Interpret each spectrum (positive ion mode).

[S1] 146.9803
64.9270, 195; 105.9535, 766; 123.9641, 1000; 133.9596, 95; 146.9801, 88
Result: Reads as inorganic or metal-containing ion. Retention 16.4 min. Energy setting: 20.

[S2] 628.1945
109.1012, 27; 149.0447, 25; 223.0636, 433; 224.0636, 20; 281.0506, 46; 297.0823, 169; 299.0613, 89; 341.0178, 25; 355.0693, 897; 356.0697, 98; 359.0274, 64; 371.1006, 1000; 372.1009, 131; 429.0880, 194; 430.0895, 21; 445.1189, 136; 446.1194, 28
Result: Reads as siloxane background ion. Retention 16.4 min. Energy setting: 20.

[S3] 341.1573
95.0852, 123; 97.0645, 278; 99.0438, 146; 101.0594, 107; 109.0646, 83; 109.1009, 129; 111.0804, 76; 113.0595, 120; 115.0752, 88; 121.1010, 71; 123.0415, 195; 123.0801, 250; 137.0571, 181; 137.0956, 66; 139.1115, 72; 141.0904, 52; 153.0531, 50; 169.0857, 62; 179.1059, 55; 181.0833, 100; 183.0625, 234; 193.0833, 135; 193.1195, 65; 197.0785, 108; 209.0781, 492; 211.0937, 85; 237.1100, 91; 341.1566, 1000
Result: Ion C15H26NaO7+, likely [M+Na]+ of C15H26O7; structure open. Retention 16.5 min. Energy setting: 20.
Annotated peaks: m/z 341.1566 precursor | m/z 237.1100 C11H18NaO4+ | m/z 211.0937 C9H16NaO4+ | m/z 209.0781 C9H14NaO4+ | m/z 197.0785 C8H14NaO4+ | m/z 193.1195 C10H18NaO2+ | m/z 193.0833 C9H14NaO3+ | m/z 183.0625 C7H12NaO4+ | m/z 181.0833 C8H14NaO3+ | m/z 179.1059 C11H15O2+ | m/z 169.0857 C9H13O3+ | m/z 141.0904 C8H13O2+ | m/z 139.1115 C9H15O+ | m/z 137.0956 C9H13O+ | m/z 137.0571 C6H10NaO2+ | m/z 123.0801 C8H11O+ | m/z 123.0415 C5H8NaO2+ | m/z 121.1010 C9H13+ | m/z 115.0752 C6H11O2+ | m/z 113.0595 C6H9O2+ | m/z 111.0804 C7H11O+ | m/z 109.1009 C8H13+ | m/z 109.0646 C7H9O+ | m/z 101.0594 C5H9O2+ | m/z 99.0438 C5H7O2+ | m/z 97.0645 C6H9O+ | m/z 95.0852 C7H11+

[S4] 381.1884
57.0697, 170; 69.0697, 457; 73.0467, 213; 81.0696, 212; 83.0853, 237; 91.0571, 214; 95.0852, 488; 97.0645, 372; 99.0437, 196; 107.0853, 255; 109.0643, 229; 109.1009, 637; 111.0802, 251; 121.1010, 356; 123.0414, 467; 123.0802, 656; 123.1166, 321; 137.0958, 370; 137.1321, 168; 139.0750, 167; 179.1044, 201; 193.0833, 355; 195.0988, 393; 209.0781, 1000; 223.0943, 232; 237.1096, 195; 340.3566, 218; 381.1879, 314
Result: Ion C18H30NaO7+, likely [M+Na]+ of C18H30O7; structure open. Retention 16.5 min. Energy setting: 35.
Annotated peaks: m/z 381.1879 precursor | m/z 237.1096 C11H18NaO4+ | m/z 223.0943 C10H16NaO4+ | m/z 209.0781 C9H14NaO4+ | m/z 195.0988 C9H16NaO3+ | m/z 193.0833 C9H14NaO3+ | m/z 179.1044 C9H16NaO2+ | m/z 139.0750 C8H11O2+ | m/z 137.1321 C10H17+ | m/z 137.0958 C9H13O+ | m/z 123.1166 C9H15+ | m/z 123.0802 C8H11O+ | m/z 123.0414 C5H8NaO2+ | m/z 121.1010 C9H13+ | m/z 111.0802 C7H11O+ | m/z 109.1009 C8H13+ | m/z 109.0643 C7H9O+ | m/z 107.0853 C8H11+ | m/z 99.0437 C5H7O2+ | m/z 97.0645 C6H9O+ | m/z 95.0852 C7H11+ | m/z 83.0853 C6H11+ | m/z 81.0696 C6H9+ | m/z 69.0697 C5H9+ | m/z 57.0697 C4H9+

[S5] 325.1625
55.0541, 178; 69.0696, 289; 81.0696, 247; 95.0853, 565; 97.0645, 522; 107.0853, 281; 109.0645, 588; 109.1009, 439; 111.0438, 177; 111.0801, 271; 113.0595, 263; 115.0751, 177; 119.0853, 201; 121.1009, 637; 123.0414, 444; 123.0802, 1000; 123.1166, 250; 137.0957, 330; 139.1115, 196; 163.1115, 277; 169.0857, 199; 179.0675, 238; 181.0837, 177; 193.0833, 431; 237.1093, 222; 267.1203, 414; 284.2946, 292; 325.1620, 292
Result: Ion formula probably C15H26NaO6+. This spectrum alone may not be enough to confirm it. Retention 16.5 min. Energy setting: 35.
Annotated peaks: m/z 325.1620 precursor | m/z 267.1203 C12H20NaO5+ loss of C3H6O | m/z 237.1093 C11H18NaO4+ loss of C4H8O2 | m/z 193.0833 C9H14NaO3+ | m/z 181.0837 C8H14NaO3+ | m/z 179.0675 C8H12NaO3+ | m/z 169.0857 C9H13O3+ | m/z 163.1115 C11H15O+ | m/z 139.1115 C9H15O+ | m/z 137.0957 C9H13O+ | m/z 123.1166 C9H15+ | m/z 123.0802 C8H11O+ | m/z 123.0414 C5H8NaO2+ | m/z 121.1009 C9H13+ | m/z 119.0853 C9H11+ | m/z 115.0751 C6H11O2+ | m/z 113.0595 C6H9O2+ | m/z 111.0801 C7H11O+ | m/z 111.0438 C6H7O2+ | m/z 109.1009 C8H13+ | m/z 109.0645 C7H9O+ | m/z 107.0853 C8H11+ | m/z 97.0645 C6H9O+ | m/z 95.0853 C7H11+ | m/z 81.0696 C6H9+ | m/z 69.0696 C5H9+ | m/z 55.0541 C4H7+

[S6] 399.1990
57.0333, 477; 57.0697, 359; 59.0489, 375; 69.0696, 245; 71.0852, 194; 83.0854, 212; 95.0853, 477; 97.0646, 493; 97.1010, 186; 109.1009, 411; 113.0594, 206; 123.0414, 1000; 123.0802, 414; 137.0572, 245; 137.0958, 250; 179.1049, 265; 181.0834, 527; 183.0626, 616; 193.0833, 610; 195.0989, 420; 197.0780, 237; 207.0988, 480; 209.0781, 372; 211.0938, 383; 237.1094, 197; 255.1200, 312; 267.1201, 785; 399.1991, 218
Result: Ion C18H32NaO8+, likely [M+Na]+ of C18H32O8; structure open. Retention 16.6 min. Energy setting: 35.
Annotated peaks: m/z 399.1991 precursor | m/z 267.1201 C12H20NaO5+ | m/z 255.1200 C11H20NaO5+ | m/z 237.1094 C11H18NaO4+ | m/z 211.0938 C9H16NaO4+ | m/z 209.0781 C9H14NaO4+ | m/z 207.0988 C10H16NaO3+ | m/z 197.0780 C8H14NaO4+ | m/z 195.0989 C9H16NaO3+ | m/z 193.0833 C9H14NaO3+ | m/z 183.0626 C7H12NaO4+ | m/z 181.0834 C8H14NaO3+ | m/z 137.0958 C9H13O+ | m/z 137.0572 C6H10NaO2+ | m/z 123.0802 C8H11O+ | m/z 123.0414 C5H8NaO2+ | m/z 113.0594 C6H9O2+ | m/z 109.1009 C8H13+ | m/z 97.1010 C7H13+ | m/z 97.0646 C6H9O+ | m/z 95.0853 C7H11+ | m/z 83.0854 C6H11+ | m/z 71.0852 C5H11+ | m/z 69.0696 C5H9+ | m/z 59.0489 C3H7O+ | m/z 57.0697 C4H9+ | m/z 57.0333 C3H5O+

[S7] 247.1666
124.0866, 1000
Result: Ion formula probably C12H19N6+. Retention 16.6 min. Energy setting: 20.
Annotated peaks: m/z 124.0866 C6H10N3+

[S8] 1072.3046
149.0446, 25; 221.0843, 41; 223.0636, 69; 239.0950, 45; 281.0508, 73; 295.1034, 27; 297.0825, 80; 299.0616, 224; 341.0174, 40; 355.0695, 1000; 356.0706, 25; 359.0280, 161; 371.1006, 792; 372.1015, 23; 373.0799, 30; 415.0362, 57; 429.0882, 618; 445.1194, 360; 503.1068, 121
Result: Reads as siloxane background ion. Retention 16.6 min. Energy setting: 20.

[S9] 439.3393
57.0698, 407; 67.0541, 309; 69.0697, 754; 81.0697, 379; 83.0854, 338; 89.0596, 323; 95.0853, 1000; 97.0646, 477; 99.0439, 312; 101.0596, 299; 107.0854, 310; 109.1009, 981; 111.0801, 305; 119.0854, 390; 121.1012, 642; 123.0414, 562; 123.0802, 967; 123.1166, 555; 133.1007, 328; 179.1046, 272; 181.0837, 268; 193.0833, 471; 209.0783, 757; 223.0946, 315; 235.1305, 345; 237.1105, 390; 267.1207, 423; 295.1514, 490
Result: Fragments with one fitting formula: 133.1007 C10H13+, 123.1166 C9H15+, 123.0802 C8H11O+, 121.1012 C9H13+, 119.0854 C9H11+, 111.0801 C7H11O+, 109.1009 C8H13+, 107.0854 C8H11+, 101.0596 C5H9O2+, 99.0439 C5H7O2+, 97.0646 C6H9O+, 95.0853 C7H11+, 89.0596 C4H9O2+, 83.0854 C6H11+, 81.0697 C6H9+, 69.0697 C5H9+, 67.0541 C5H7+, 57.0698 C4H9+. Possible markers: 89.0596 (polyethylene glycol unit). Formula: undetermined. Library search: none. Retention 16.6 min. Energy setting: 45.

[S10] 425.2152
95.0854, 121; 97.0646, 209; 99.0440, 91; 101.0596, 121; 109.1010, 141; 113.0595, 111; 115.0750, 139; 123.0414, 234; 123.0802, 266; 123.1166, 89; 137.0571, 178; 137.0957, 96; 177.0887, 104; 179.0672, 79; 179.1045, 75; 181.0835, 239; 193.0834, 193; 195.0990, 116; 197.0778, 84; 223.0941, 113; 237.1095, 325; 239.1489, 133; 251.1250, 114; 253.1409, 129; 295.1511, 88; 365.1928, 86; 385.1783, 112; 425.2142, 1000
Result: Ion C20H34NaO8+, likely [M+Na]+ of C20H34O8; structure open. Retention 16.6 min. Energy setting: 20.
Annotated peaks: m/z 425.2142 precursor | m/z 365.1928 C18H30NaO6+ loss of C2H4O2 | m/z 295.1511 C14H24NaO5+ | m/z 253.1409 C12H22NaO4+ | m/z 251.1250 C12H20NaO4+ | m/z 239.1489 C10H23O6+ | m/z 237.1095 C11H18NaO4+ | m/z 223.0941 C10H16NaO4+ | m/z 197.0778 C8H14NaO4+ | m/z 195.0990 C9H16NaO3+ | m/z 193.0834 C9H14NaO3+ | m/z 181.0835 C8H14NaO3+ | m/z 179.1045 C9H16NaO2+ | m/z 179.0672 C8H12NaO3+ | m/z 177.0887 C9H14NaO2+ | m/z 137.0957 C9H13O+ | m/z 137.0571 C6H10NaO2+ | m/z 123.1166 C9H15+ | m/z 123.0802 C8H11O+ | m/z 123.0414 C5H8NaO2+ | m/z 115.0750 C6H11O2+ | m/z 113.0595 C6H9O2+ | m/z 109.1010 C8H13+ | m/z 101.0596 C5H9O2+ | m/z 99.0440 C5H7O2+ | m/z 97.0646 C6H9O+ | m/z 95.0854 C7H11+

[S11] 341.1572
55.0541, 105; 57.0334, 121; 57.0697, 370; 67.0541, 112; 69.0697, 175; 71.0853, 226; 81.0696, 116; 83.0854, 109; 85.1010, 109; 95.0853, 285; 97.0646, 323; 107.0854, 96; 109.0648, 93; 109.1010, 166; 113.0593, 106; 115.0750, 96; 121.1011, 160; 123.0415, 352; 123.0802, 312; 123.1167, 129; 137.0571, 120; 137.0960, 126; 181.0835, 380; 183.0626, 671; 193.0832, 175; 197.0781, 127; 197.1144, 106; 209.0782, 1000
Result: Ion C15H26NaO7+, likely [M+Na]+ of C15H26O7; structure open. A better scan would help confirm this. Retention 16.6 min. Energy setting: 35.
Annotated peaks: m/z 209.0782 C9H14NaO4+ | m/z 197.1144 C9H18NaO3+ | m/z 197.0781 C8H14NaO4+ | m/z 193.0832 C9H14NaO3+ | m/z 183.0626 C7H12NaO4+ | m/z 181.0835 C8H14NaO3+ | m/z 137.0960 C9H13O+ | m/z 137.0571 C6H10NaO2+ | m/z 123.1167 C9H15+ | m/z 123.0802 C8H11O+ | m/z 123.0415 C5H8NaO2+ | m/z 121.1011 C9H13+ | m/z 115.0750 C6H11O2+ | m/z 113.0593 C6H9O2+ | m/z 109.1010 C8H13+ | m/z 109.0648 C7H9O+ | m/z 107.0854 C8H11+ | m/z 97.0646 C6H9O+ | m/z 95.0853 C7H11+ | m/z 85.1010 C6H13+ | m/z 83.0854 C6H11+ | m/z 81.0696 C6H9+ | m/z 71.0853 C5H11+ | m/z 69.0697 C5H9+ | m/z 67.0541 C5H7+ | m/z 57.0697 C4H9+ | m/z 57.0334 C3H5O+ | m/z 55.0541 C4H7+

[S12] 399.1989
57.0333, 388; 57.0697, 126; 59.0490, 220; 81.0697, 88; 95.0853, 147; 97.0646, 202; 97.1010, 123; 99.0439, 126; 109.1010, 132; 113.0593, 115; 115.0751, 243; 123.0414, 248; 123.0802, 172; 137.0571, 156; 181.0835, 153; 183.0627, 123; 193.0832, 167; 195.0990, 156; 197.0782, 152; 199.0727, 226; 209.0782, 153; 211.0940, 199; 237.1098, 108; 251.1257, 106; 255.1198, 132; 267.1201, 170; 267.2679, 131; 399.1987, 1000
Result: Ion formula probably C18H32NaO8+. This ion alone may not settle the call. Retention 16.6 min. Energy setting: 20.
Annotated peaks: m/z 399.1987 precursor | m/z 267.1201 C12H20NaO5+ | m/z 255.1198 C11H20NaO5+ | m/z 251.1257 C12H20NaO4+ | m/z 237.1098 C11H18NaO4+ | m/z 211.0940 C9H16NaO4+ | m/z 209.0782 C9H14NaO4+ | m/z 197.0782 C8H14NaO4+ | m/z 195.0990 C9H16NaO3+ | m/z 193.0832 C9H14NaO3+ | m/z 183.0627 C7H12NaO4+ | m/z 181.0835 C8H14NaO3+ | m/z 137.0571 C6H10NaO2+ | m/z 123.0802 C8H11O+ | m/z 123.0414 C5H8NaO2+ | m/z 115.0751 C6H11O2+ | m/z 113.0593 C6H9O2+ | m/z 109.1010 C8H13+ | m/z 99.0439 C5H7O2+ | m/z 97.1010 C7H13+ | m/z 97.0646 C6H9O+ | m/z 95.0853 C7H11+ | m/z 81.0697 C6H9+ | m/z 59.0490 C3H7O+ | m/z 57.0697 C4H9+ | m/z 57.0333 C3H5O+

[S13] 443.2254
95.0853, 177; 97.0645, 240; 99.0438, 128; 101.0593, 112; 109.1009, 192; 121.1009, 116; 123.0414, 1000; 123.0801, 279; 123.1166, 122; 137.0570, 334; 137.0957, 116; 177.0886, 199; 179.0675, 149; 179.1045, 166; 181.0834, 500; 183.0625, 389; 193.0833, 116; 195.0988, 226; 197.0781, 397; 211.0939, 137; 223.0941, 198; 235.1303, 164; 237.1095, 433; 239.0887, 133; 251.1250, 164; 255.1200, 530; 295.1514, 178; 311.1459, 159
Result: Ion formula probably C20H36NaO9+. A better scan would help confirm this. Retention 16.6 min. Energy setting: 35.
Annotated peaks: m/z 311.1459 C14H24NaO6+ | m/z 295.1514 C14H24NaO5+ | m/z 255.1200 C11H20NaO5+ | m/z 251.1250 C12H20NaO4+ | m/z 239.0887 C10H16NaO5+ | m/z 237.1095 C11H18NaO4+ | m/z 235.1303 C12H20NaO3+ | m/z 223.0941 C10H16NaO4+ | m/z 211.0939 C9H16NaO4+ | m/z 197.0781 C8H14NaO4+ | m/z 195.0988 C9H16NaO3+ | m/z 193.0833 C9H14NaO3+ | m/z 183.0625 C7H12NaO4+ | m/z 181.0834 C8H14NaO3+ | m/z 179.1045 C9H16NaO2+ | m/z 179.0675 C8H12NaO3+ | m/z 177.0886 C9H14NaO2+ | m/z 137.0957 C9H13O+ | m/z 137.0570 C6H10NaO2+ | m/z 123.1166 C9H15+ | m/z 123.0801 C8H11O+ | m/z 123.0414 C5H8NaO2+ | m/z 121.1009 C9H13+ | m/z 109.1009 C8H13+ | m/z 101.0593 C5H9O2+ | m/z 99.0438 C5H7O2+ | m/z 97.0645 C6H9O+ | m/z 95.0853 C7H11+

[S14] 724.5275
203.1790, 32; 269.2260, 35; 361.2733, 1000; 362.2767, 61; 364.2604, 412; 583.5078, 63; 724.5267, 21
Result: A weak lead: PE O-36:5, C41H74NO7P, [M+H]+. Retention 16.7 min. Energy setting: 20.
Annotated peaks: m/z 724.5267 precursor | m/z 583.5078 C39H67O3+ | m/z 364.2604 C18H39NO4P+ | m/z 361.2733 C23H37O3+

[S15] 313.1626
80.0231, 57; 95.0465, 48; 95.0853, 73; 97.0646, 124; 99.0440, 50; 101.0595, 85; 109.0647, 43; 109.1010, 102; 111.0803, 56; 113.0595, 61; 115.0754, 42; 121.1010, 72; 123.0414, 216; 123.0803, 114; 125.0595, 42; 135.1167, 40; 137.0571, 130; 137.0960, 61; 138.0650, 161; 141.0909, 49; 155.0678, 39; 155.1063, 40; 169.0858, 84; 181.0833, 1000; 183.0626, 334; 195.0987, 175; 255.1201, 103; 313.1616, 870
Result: Ion C14H26NaO6+, likely [M+Na]+ of C14H26O6; structure open. Retention 16.7 min. Energy setting: 20.
Annotated peaks: m/z 313.1616 precursor | m/z 255.1201 C11H20NaO5+ loss of C3H6O | m/z 195.0987 C9H16NaO3+ | m/z 183.0626 C7H12NaO4+ | m/z 181.0833 C8H14NaO3+ | m/z 169.0858 C9H13O3+ | m/z 155.1063 C9H15O2+ | m/z 141.0909 C8H13O2+ | m/z 137.0960 C9H13O+ | m/z 137.0571 C6H10NaO2+ | m/z 135.1167 C10H15+ | m/z 125.0595 C7H9O2+ | m/z 123.0803 C8H11O+ | m/z 123.0414 C5H8NaO2+ | m/z 121.1010 C9H13+ | m/z 115.0754 C6H11O2+ | m/z 113.0595 C6H9O2+ | m/z 111.0803 C7H11O+ | m/z 109.1010 C8H13+ | m/z 109.0647 C7H9O+ | m/z 101.0595 C5H9O2+ | m/z 99.0440 C5H7O2+ | m/z 97.0646 C6H9O+ | m/z 95.0853 C7H11+ | m/z 95.0465 C4H8NaO+

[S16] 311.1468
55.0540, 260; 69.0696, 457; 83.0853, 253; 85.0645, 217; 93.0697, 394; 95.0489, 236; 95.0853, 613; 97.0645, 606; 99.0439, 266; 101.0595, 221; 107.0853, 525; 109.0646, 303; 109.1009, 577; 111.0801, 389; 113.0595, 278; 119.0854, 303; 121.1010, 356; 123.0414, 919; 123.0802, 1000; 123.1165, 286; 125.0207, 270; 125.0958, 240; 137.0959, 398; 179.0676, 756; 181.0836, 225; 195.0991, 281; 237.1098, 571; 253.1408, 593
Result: Ion C14H24NaO6+, likely [M+Na]+ of C14H24O6; structure open. A better scan would help confirm this. Retention 16.7 min. Energy setting: 35.
Annotated peaks: m/z 253.1408 C12H22NaO4+ loss of C2H2O2 | m/z 237.1098 C11H18NaO4+ loss of C3H6O2 | m/z 195.0991 C9H16NaO3+ | m/z 181.0836 C8H14NaO3+ | m/z 179.0676 C8H12NaO3+ | m/z 137.0959 C9H13O+ | m/z 125.0958 C8H13O+ | m/z 125.0207 C4H6NaO3+ | m/z 123.1165 C9H15+ | m/z 123.0802 C8H11O+ | m/z 123.0414 C5H8NaO2+ | m/z 121.1010 C9H13+ | m/z 119.0854 C9H11+ | m/z 113.0595 C6H9O2+ | m/z 111.0801 C7H11O+ | m/z 109.1009 C8H13+ | m/z 109.0646 C7H9O+ | m/z 107.0853 C8H11+ | m/z 101.0595 C5H9O2+ | m/z 99.0439 C5H7O2+ | m/z 97.0645 C6H9O+ | m/z 95.0853 C7H11+ | m/z 95.0489 C6H7O+ | m/z 93.0697 C7H9+ | m/z 85.0645 C5H9O+ | m/z 83.0853 C6H11+ | m/z 69.0696 C5H9+ | m/z 55.0540 C4H7+

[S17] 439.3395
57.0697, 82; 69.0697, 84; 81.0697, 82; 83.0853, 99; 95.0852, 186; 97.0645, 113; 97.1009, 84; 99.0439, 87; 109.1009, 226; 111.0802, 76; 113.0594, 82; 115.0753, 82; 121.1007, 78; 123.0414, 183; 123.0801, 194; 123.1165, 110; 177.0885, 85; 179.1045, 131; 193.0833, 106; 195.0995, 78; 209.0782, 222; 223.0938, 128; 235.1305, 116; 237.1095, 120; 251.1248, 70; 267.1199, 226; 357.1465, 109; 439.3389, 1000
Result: Fragments with one fitting formula: 123.1165 C9H15+, 123.0801 C8H11O+, 121.1007 C9H13+, 115.0753 C6H11O2+, 113.0594 C6H9O2+, 111.0802 C7H11O+, 109.1009 C8H13+, 99.0439 C5H7O2+, 97.1009 C7H13+, 97.0645 C6H9O+, 95.0852 C7H11+, 83.0853 C6H11+, 81.0697 C6H9+, 69.0697 C5H9+, 57.0697 C4H9+. Formula: undetermined. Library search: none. The spectrum may be mixed. Retention 16.7 min. Energy setting: 35.

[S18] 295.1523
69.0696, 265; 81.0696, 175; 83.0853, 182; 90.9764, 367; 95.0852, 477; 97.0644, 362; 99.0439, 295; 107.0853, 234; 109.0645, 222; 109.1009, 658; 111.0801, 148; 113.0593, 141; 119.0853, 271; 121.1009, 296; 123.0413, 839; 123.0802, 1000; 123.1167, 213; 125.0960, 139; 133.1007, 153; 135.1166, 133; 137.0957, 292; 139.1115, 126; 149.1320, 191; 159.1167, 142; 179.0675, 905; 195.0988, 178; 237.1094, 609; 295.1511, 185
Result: Ion formula probably C14H24NaO5+. This ion alone may not settle the call. Retention 16.7 min. Energy setting: 35.
Annotated peaks: m/z 295.1511 precursor | m/z 237.1094 C11H18NaO4+ loss of C3H6O | m/z 195.0988 C9H16NaO3+ | m/z 179.0675 C8H12NaO3+ | m/z 159.1167 C12H15+ | m/z 149.1320 C11H17+ | m/z 139.1115 C9H15O+ | m/z 137.0957 C9H13O+ | m/z 135.1166 C10H15+ | m/z 133.1007 C10H13+ | m/z 125.0960 C8H13O+ | m/z 123.1167 C9H15+ | m/z 123.0802 C8H11O+ | m/z 123.0413 C5H8NaO2+ | m/z 121.1009 C9H13+ | m/z 119.0853 C9H11+ | m/z 113.0593 C6H9O2+ | m/z 111.0801 C7H11O+ | m/z 109.1009 C8H13+ | m/z 109.0645 C7H9O+ | m/z 107.0853 C8H11+ | m/z 99.0439 C5H7O2+ | m/z 97.0644 C6H9O+ | m/z 95.0852 C7H11+ | m/z 83.0853 C6H11+ | m/z 81.0696 C6H9+ | m/z 69.0696 C5H9+

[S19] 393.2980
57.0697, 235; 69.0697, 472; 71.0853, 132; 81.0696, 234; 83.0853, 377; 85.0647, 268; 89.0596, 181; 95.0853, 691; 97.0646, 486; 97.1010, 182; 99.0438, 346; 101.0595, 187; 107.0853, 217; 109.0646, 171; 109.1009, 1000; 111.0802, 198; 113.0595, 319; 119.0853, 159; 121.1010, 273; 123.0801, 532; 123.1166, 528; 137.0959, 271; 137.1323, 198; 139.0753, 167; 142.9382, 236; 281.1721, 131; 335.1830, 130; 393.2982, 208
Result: Fragments with one fitting formula: 139.0753 C8H11O2+, 137.1323 C10H17+, 137.0959 C9H13O+, 123.1166 C9H15+, 123.0801 C8H11O+, 121.1010 C9H13+, 119.0853 C9H11+, 113.0595 C6H9O2+, 111.0802 C7H11O+, 109.1009 C8H13+, 109.0646 C7H9O+, 107.0853 C8H11+, 101.0595 C5H9O2+, 99.0438 C5H7O2+, 97.1010 C7H13+, 97.0646 C6H9O+, 95.0853 C7H11+, 89.0596 C4H9O2+, 85.0647 C5H9O+, 83.0853 C6H11+, 81.0696 C6H9+, 71.0853 C5H11+, 69.0697 C5H9+, 57.0697 C4H9+. Possible markers: 89.0596 (polyethylene glycol unit). Tentative formulas, best first: C22H42NaO4+ (96% of fragment height). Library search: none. Retention 16.7 min. Energy setting: 35.

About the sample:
Organism or sample type: Homo sapiens
MS platform: Thermo Orbitrap Fusion Lumos Tribrid
Study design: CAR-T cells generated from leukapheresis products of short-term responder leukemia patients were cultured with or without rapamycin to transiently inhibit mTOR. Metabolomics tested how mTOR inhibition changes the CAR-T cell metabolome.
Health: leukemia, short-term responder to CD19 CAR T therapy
Method: reversed-phase positive mode
Material: CAR-T cells
Treatment: untreated control
Project: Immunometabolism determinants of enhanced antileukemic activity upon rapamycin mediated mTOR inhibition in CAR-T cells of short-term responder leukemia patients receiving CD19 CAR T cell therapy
